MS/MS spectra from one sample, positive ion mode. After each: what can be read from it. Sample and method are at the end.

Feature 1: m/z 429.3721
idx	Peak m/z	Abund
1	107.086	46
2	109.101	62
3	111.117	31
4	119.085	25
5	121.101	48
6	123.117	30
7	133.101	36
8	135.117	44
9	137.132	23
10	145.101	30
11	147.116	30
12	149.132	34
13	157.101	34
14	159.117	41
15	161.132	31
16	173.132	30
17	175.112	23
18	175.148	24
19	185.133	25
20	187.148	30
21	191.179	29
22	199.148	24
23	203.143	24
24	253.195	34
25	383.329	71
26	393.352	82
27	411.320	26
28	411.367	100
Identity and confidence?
By mass alone: 173.132 C13H17+, 161.132 C12H17+, 159.117 C12H15+, 157.101 C12H13+, 149.132 C11H17+, 147.116 C11H15+, 145.101 C11H13+, 137.132 C10H17+, 135.117 C10H15+, 133.101 C10H13+, 123.117 C9H15+, 119.085 C9H11+, 111.117 C8H15+, 109.101 C8H13+, 107.086 C8H11+. Retention time: 7.0 min.

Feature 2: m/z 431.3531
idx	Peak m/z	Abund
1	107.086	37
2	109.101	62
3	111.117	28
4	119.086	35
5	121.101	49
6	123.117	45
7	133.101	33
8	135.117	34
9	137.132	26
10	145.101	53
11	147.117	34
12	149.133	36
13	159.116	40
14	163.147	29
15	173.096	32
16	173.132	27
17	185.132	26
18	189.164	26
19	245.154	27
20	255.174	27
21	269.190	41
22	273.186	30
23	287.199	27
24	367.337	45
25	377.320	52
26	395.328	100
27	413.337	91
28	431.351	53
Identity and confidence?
By mass alone: 173.132 C13H17+, 163.147 C12H19+, 159.116 C12H15+, 149.133 C11H17+, 147.117 C11H15+, 145.101 C11H13+, 137.132 C10H17+, 135.117 C10H15+, 133.101 C10H13+, 123.117 C9H15+, 119.086 C9H11+, 111.117 C8H15+, 109.101 C8H13+, 107.086 C8H11+. Retention time: 7.0 min.

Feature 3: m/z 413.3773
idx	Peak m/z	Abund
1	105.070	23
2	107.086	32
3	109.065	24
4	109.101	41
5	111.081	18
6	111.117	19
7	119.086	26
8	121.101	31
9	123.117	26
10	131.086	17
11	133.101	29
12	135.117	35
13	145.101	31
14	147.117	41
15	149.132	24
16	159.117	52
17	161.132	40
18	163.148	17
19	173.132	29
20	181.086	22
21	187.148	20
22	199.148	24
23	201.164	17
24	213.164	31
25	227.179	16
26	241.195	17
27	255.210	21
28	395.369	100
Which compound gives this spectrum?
By mass alone: 173.132 C13H17+, 163.148 C12H19+, 161.132 C12H17+, 159.117 C12H15+, 149.132 C11H17+, 147.117 C11H15+, 145.101 C11H13+, 135.117 C10H15+, 133.101 C10H13+, 131.086 C10H11+, 123.117 C9H15+, 119.086 C9H11+, 111.117 C8H15+, 111.081 C7H11O+, 109.101 C8H13+, 109.065 C7H9O+, 107.086 C8H11+, 105.070 C8H9+. Retention time: 7.0 min.

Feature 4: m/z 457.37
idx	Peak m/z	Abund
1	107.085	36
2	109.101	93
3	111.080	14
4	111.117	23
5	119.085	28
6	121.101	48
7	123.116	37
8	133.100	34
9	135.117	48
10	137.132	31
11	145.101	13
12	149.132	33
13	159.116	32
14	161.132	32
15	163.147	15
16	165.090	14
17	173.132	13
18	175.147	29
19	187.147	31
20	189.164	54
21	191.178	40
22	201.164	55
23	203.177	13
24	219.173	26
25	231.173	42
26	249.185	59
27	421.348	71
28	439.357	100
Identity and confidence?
By mass alone: 173.132 C13H17+, 159.116 C12H15+, 145.101 C11H13+, 135.117 C10H15+, 123.116 C9H15+, 119.085 C9H11+, 111.117 C8H15+, 111.080 C7H11O+, 109.101 C8H13+, 107.085 C8H11+. Retention time: 7.1 min.

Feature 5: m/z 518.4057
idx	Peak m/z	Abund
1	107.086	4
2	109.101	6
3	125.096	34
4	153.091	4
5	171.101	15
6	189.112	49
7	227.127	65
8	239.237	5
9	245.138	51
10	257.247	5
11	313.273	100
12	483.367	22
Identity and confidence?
By mass alone: 171.101 C9H15O3+, 125.096 C8H13O+, 109.101 C8H13+. Retention time: 7.1 min.

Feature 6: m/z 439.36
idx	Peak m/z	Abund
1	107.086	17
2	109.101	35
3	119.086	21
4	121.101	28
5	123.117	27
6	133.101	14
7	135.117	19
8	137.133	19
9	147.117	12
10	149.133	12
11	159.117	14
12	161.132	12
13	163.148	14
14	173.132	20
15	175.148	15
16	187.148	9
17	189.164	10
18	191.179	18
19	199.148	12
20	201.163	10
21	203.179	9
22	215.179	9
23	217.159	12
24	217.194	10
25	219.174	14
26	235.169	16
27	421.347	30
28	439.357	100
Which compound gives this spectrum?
Tentative composition C26H48NO4+. What was isolated is the M+1 isotope of that ion. Retention time: 7.1 min.

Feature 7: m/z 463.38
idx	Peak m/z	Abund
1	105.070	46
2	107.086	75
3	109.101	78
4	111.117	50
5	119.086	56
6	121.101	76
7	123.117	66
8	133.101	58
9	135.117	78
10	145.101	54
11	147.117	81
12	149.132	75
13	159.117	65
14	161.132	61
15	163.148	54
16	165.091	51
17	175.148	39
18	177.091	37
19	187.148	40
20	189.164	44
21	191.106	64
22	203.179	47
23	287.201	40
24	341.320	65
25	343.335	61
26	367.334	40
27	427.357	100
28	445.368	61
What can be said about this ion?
By mass alone: 163.148 C12H19+, 161.132 C12H17+, 159.117 C12H15+, 149.132 C11H17+, 147.117 C11H15+, 145.101 C11H13+, 135.117 C10H15+, 133.101 C10H13+, 123.117 C9H15+, 119.086 C9H11+, 111.117 C8H15+, 109.101 C8H13+, 107.086 C8H11+, 105.070 C8H9+. Retention time: 7.1 min.

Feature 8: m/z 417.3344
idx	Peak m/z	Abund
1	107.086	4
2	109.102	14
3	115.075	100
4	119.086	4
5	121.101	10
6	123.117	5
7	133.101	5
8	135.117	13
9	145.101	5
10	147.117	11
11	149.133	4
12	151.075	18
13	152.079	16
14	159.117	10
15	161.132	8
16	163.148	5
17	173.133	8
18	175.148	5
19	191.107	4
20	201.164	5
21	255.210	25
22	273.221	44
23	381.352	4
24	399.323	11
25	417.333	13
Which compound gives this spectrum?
By mass alone: 173.133 C13H17+, 163.148 C12H19+, 161.132 C12H17+, 159.117 C12H15+, 147.117 C11H15+, 145.101 C11H13+, 135.117 C10H15+, 123.117 C9H15+, 115.075 C6H11O2+, 109.102 C8H13+. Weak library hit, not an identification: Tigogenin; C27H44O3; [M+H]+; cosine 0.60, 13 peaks. Retention time: 7.1 min.

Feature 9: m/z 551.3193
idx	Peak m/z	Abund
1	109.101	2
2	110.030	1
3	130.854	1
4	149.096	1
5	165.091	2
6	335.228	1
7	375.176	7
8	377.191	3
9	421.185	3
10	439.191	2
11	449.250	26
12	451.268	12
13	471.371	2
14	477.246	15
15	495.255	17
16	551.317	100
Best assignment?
By mass alone: 149.096 C10H13O+, 109.101 C8H13+. Retention time: 7.2 min.

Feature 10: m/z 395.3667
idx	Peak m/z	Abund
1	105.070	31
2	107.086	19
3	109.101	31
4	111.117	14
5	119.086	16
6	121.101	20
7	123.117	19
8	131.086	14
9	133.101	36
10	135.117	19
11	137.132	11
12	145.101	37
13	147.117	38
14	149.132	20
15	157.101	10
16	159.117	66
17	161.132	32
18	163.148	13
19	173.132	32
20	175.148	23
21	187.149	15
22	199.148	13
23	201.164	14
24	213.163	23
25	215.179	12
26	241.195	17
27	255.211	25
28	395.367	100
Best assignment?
By mass alone: 173.132 C13H17+, 163.148 C12H19+, 161.132 C12H17+, 159.117 C12H15+, 157.101 C12H13+, 149.132 C11H17+, 147.117 C11H15+, 145.101 C11H13+, 137.132 C10H17+, 135.117 C10H15+, 133.101 C10H13+, 131.086 C10H11+, 123.117 C9H15+, 119.086 C9H11+, 111.117 C8H15+, 109.101 C8H13+, 107.086 C8H11+, 105.070 C8H9+. Retention time: 7.2 min.

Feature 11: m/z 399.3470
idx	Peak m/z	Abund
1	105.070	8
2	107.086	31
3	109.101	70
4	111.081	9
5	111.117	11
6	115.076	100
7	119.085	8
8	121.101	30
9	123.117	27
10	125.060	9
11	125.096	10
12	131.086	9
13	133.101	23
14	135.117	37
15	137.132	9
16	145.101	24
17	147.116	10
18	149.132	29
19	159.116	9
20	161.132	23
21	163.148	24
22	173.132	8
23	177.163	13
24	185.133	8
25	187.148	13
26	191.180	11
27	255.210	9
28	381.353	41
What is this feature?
By mass alone: 173.132 C13H17+, 163.148 C12H19+, 161.132 C12H17+, 159.116 C12H15+, 149.132 C11H17+, 147.116 C11H15+, 145.101 C11H13+, 137.132 C10H17+, 135.117 C10H15+, 133.101 C10H13+, 131.086 C10H11+, 125.096 C8H13O+, 123.117 C9H15+, 119.085 C9H11+, 115.076 C6H11O2+, 111.117 C8H15+, 111.081 C7H11O+, 109.101 C8H13+, 107.086 C8H11+, 105.070 C8H9+. Retention time: 7.2 min.

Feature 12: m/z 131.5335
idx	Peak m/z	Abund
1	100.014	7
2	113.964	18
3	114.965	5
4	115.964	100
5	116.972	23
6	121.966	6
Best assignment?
Reads as inorganic or metal-containing ion. Retention time: 7.2 min.

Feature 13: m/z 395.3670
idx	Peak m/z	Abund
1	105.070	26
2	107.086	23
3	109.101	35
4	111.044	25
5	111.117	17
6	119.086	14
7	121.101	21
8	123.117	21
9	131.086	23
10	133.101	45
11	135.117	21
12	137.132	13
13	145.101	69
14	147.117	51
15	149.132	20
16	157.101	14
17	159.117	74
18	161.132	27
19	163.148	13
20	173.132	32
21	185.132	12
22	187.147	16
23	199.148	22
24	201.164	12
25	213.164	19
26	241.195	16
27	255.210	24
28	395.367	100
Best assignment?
By mass alone: 173.132 C13H17+, 163.148 C12H19+, 161.132 C12H17+, 159.117 C12H15+, 157.101 C12H13+, 149.132 C11H17+, 147.117 C11H15+, 145.101 C11H13+, 137.132 C10H17+, 135.117 C10H15+, 133.101 C10H13+, 131.086 C10H11+, 123.117 C9H15+, 119.086 C9H11+, 111.117 C8H15+, 111.044 C6H7O2+, 109.101 C8H13+, 107.086 C8H11+, 105.070 C8H9+. Retention time: 7.2 min.

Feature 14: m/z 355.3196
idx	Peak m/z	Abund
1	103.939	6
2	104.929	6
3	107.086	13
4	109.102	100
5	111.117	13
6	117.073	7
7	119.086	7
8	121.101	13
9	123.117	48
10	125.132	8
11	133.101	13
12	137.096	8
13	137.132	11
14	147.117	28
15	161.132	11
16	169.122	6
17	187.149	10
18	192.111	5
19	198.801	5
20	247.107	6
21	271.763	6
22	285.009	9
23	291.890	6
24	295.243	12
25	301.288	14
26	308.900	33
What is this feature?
By mass alone: 169.122 C10H17O2+, 147.117 C11H15+, 137.132 C10H17+, 137.096 C9H13O+, 133.101 C10H13+, 125.132 C9H17+, 123.117 C9H15+, 119.086 C9H11+, 111.117 C8H15+, 109.102 C8H13+, 107.086 C8H11+. Retention time: 7.3 min.

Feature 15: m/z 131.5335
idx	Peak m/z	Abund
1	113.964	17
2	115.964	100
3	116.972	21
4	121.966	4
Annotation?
Reads as inorganic or metal-containing ion. Retention time: 7.3 min.

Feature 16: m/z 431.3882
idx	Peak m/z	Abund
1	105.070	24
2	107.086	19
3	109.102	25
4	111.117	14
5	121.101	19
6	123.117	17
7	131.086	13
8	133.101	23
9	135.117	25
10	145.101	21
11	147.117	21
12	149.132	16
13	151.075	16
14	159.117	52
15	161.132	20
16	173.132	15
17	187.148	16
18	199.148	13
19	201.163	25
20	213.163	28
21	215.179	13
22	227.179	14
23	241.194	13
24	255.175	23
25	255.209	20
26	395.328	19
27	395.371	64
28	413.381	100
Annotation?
By mass alone: 173.132 C13H17+, 161.132 C12H17+, 159.117 C12H15+, 149.132 C11H17+, 147.117 C11H15+, 145.101 C11H13+, 135.117 C10H15+, 133.101 C10H13+, 131.086 C10H11+, 123.117 C9H15+, 111.117 C8H15+, 109.102 C8H13+, 107.086 C8H11+, 105.070 C8H9+. Retention time: 7.3 min.

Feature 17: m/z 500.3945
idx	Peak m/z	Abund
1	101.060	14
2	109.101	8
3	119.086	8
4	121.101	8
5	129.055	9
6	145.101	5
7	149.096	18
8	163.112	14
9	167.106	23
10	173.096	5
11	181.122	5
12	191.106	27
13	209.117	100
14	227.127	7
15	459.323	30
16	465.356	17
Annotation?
By mass alone: 163.112 C11H15O+, 149.096 C10H13O+, 129.055 C6H9O3+, 119.086 C9H11+, 109.101 C8H13+, 101.060 C5H9O2+. Retention time: 7.3 min.

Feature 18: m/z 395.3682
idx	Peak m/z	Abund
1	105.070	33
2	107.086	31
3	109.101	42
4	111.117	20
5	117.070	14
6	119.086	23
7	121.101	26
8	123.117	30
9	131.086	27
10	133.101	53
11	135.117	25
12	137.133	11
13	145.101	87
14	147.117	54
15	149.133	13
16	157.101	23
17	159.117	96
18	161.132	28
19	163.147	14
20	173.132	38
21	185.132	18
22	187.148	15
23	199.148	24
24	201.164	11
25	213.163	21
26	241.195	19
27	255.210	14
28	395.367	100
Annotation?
By mass alone: 173.132 C13H17+, 163.147 C12H19+, 161.132 C12H17+, 159.117 C12H15+, 157.101 C12H13+, 149.133 C11H17+, 147.117 C11H15+, 145.101 C11H13+, 137.133 C10H17+, 135.117 C10H15+, 133.101 C10H13+, 131.086 C10H11+, 123.117 C9H15+, 119.086 C9H11+, 117.070 C9H9+, 111.117 C8H15+, 109.101 C8H13+, 107.086 C8H11+, 105.070 C8H9+. Retention time: 7.3 min.

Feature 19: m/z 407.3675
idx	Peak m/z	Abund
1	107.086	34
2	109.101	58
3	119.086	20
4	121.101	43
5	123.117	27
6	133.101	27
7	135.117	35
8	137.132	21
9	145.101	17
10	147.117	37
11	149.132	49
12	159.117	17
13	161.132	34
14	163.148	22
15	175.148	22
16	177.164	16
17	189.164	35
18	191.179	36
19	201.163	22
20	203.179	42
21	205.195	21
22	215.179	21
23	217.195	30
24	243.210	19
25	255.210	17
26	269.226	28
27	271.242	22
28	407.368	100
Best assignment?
By mass alone: 163.148 C12H19+, 161.132 C12H17+, 159.117 C12H15+, 149.132 C11H17+, 147.117 C11H15+, 145.101 C11H13+, 137.132 C10H17+, 135.117 C10H15+, 133.101 C10H13+, 123.117 C9H15+, 119.086 C9H11+, 109.101 C8H13+, 107.086 C8H11+. Retention time: 7.4 min.

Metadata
The study covers: Homo sapiens, Felis catus
Instrument: qExactive
Study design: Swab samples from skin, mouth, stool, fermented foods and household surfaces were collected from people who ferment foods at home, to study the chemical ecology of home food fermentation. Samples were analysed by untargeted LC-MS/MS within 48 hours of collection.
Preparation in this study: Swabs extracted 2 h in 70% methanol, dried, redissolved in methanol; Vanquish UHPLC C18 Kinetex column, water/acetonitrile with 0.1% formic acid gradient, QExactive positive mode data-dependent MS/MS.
Extract: 70% methanol swab extract
Method: C18 reversed phase, positive mode, QExactive, data-dependent MS/MS
Dataset: Fermentation Festival Samples GNPS
